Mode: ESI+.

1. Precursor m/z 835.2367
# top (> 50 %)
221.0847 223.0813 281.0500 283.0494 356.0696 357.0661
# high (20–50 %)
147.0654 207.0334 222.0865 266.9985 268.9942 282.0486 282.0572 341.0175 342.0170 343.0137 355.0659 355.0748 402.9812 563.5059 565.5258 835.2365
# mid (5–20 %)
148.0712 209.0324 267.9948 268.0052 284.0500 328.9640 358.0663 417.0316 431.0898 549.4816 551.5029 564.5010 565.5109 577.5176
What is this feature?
Likely siloxane background ion. Estimated probability 0.95. Eluted at 972 s. Collision energy 15.

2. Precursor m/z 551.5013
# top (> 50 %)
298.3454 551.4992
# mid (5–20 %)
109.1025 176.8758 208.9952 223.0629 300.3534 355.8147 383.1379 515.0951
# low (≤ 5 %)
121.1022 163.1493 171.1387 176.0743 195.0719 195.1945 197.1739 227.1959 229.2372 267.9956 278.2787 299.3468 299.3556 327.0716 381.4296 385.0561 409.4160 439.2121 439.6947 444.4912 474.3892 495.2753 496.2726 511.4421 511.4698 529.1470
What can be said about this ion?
By mass alone: 171.1387 C10H19O2+, 121.1022 C9H13+. Formula: undetermined. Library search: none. Eluted at 974 s. Collision energy 15.

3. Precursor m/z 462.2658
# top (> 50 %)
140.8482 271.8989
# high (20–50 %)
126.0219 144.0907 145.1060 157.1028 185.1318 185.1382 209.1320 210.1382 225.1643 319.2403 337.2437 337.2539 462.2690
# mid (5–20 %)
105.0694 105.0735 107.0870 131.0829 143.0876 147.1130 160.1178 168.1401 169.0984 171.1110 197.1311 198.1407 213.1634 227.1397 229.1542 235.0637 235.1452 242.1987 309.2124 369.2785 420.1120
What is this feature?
Best ion formula, uncertain: C26H40NO4S+. A better scan would help confirm this. Eluted at 994 s. Collision energy 15.

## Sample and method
MS platform: Waters SYNAPT G2-S
